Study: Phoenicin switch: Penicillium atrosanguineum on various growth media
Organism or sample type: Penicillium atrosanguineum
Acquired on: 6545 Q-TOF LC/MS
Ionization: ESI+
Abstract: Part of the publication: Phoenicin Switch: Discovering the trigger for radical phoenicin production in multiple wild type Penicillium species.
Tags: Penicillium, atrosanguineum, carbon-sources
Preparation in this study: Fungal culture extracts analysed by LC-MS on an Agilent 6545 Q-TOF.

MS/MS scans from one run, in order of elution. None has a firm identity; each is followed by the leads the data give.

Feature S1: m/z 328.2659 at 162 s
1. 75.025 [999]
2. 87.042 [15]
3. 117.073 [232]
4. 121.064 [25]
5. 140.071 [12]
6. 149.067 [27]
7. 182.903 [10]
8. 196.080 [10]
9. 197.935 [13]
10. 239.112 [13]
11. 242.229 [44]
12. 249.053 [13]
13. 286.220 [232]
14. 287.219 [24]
Tentative formulas, best first: C19H38NOS+ (score 0.31, explains 60%). Mass differences fit C3H6 to 286.220.

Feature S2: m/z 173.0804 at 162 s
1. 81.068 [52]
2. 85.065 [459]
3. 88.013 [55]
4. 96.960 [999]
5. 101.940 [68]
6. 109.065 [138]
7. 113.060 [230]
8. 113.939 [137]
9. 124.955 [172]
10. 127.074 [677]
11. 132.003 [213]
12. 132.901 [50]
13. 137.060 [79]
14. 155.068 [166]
Tentative composition C8H13O4+. A better scan would help confirm this.

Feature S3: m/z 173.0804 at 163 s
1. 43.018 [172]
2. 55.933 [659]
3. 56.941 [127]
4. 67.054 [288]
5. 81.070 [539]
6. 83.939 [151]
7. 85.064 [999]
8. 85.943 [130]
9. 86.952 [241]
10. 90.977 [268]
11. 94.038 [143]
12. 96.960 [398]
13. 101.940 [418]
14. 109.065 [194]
Likely formula C8H12O4 ([M+H]+, ion C8H13O4+). Much of the strong signal is not assigned to this ion.

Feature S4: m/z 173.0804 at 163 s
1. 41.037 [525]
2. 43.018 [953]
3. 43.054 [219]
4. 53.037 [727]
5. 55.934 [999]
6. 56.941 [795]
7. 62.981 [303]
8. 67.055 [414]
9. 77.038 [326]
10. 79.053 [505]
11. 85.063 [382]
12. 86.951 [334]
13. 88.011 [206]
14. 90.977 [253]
Ion formula C8H13O4+; adduct and structure open. A better scan would help confirm this.

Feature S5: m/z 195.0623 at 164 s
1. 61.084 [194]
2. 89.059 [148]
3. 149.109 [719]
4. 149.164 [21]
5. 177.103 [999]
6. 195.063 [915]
Ion formula C8H12NaO4+; adduct and structure open. This ion alone may not settle the call. Much of the strong signal is not assigned to this ion.

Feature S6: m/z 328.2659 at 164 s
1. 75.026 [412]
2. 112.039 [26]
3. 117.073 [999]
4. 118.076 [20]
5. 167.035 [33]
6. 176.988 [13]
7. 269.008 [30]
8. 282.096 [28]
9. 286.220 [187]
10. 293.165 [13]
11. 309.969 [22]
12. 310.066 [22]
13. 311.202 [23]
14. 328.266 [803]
Tentative formulas, best first: C19H38NOS+ (score 0.33, explains 58%). Mass differences fit C3H6 to 286.220.

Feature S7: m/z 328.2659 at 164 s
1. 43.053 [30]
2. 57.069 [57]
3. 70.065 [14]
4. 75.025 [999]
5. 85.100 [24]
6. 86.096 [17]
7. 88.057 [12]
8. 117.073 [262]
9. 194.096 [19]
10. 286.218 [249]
Tentative formulas, best first: C19H38NOS+ (score 0.34, explains 87%). Mass differences fit C3H6 to 286.218. Fragments with one fitting formula: 57.069 C4H9+.

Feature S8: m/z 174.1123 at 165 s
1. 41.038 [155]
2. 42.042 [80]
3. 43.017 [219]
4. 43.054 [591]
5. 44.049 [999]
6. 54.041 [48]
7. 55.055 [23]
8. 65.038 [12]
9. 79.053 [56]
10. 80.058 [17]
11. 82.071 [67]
[M+H]+ of C8H15NO3; probably N-acetyl-l-leucine, CC(=O)NC(CC(C)C)C(=O)O or a near isomer. Class: Carboxylic acids and derivatives. Confidence 0.79.
Peak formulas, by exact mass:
41.038 C3H5+
43.017 C2H3O+
43.054 C3H7+
44.049 C2H6N+
79.053 C6H7+ loss of C2H9NO3
Structure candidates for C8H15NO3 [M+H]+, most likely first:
N-acetyl-l-leucine, CC(=O)NC(CC(C)C)C(=O)O (79%)
other (21%)

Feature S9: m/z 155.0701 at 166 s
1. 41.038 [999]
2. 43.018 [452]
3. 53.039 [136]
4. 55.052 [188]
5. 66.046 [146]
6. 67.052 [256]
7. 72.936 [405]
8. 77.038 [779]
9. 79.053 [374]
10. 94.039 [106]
Likely formula C8H10O3 ([M+H]+, ion C8H11O3+). Confidence 0.87.
Peak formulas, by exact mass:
41.038 C3H5+
43.018 C2H3O+
53.039 C4H5+
77.038 C6H5+ loss of C2H6O3
79.053 C6H7+ loss of C2H4O3

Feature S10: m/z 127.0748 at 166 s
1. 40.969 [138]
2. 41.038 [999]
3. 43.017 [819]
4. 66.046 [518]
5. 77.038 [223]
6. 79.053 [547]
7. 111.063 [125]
Likely formula C7H10O2 ([M+H]+, ion C7H11O2+). Confidence 0.78.
Peak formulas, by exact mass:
41.038 C3H5+ loss of C4H6O2
43.017 C2H3O+ loss of C5H8O
77.038 C6H5+ loss of CH6O2
79.053 C6H7+ loss of CH4O2

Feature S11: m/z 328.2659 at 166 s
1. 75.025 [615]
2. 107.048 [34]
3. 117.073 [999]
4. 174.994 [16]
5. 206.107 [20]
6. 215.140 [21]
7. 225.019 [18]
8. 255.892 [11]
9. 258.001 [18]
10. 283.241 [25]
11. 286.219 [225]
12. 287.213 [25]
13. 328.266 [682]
Tentative formulas, best first: C19H38NOS+ (score 0.34, explains 69%). Mass differences fit C3H6 to 286.219.

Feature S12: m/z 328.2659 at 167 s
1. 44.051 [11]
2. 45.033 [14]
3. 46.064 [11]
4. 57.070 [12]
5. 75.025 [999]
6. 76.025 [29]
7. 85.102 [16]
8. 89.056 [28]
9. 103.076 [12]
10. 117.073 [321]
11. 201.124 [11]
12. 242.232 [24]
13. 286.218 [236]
Tentative formulas, best first: C19H38NOS+ (score 0.36, explains 75%). Mass differences fit C3H6 to 286.218.

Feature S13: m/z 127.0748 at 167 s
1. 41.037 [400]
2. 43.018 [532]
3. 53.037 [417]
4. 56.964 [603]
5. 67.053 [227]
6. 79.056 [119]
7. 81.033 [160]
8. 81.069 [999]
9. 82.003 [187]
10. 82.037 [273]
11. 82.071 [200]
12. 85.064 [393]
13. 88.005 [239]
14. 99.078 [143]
Likely formula C7H10O2 ([M+H]+, ion C7H11O2+). Confidence 0.74.
Peak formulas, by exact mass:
41.037 C3H5+ loss of C4H6O2
43.018 C2H3O+ loss of C5H8O
53.037 C4H5+ loss of C3H6O2
67.053 C5H7+ loss of C2H4O2
81.033 C5H5O+ loss of C2H6O
81.069 C6H9+ loss of CH2O2
85.064 C5H9O+ loss of C2H2O

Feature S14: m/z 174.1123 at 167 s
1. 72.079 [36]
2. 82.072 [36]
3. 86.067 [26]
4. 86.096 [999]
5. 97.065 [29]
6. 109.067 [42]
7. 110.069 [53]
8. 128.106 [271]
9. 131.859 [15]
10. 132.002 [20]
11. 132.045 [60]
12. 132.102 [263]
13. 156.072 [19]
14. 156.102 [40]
Tentatively N-acetyl-l-leucine, CC(=O)NC(CC(C)C)C(=O)O or a related isomer (C8H15NO3, [M+H]+). Class: Carboxylic acids and derivatives. Confidence 0.62.
Peak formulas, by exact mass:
86.096 C5H12N+ loss of C3H4O3
128.106 C7H14NO+ loss of CH2O2
132.102 C6H14NO2+ loss of C2H2O
Structure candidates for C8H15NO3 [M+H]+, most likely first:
N-acetyl-l-leucine, CC(=O)NC(CC(C)C)C(=O)O (62%)
N-Acetyl-allo-isoleucine, CCC(C)C(NC(C)=O)C(=O)O (6%)
N-acetyl-d-norleucine, CCCCC(NC(C)=O)C(=O)O (6%)
other (26%)

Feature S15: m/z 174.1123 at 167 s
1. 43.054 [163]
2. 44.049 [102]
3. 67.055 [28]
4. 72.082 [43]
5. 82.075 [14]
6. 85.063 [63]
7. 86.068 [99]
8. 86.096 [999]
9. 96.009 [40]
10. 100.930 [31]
[M+H]+ of C8H15NO3; probably N-acetyl-l-leucine, CC(=O)NC(CC(C)C)C(=O)O or a near isomer. Class: Carboxylic acids and derivatives. Confidence 0.75.
Peak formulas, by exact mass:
43.054 C3H7+
44.049 C2H6N+
86.096 C5H12N+ loss of C3H4O3
Structure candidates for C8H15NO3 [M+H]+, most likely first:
N-acetyl-l-leucine, CC(=O)NC(CC(C)C)C(=O)O (75%)
other (25%)
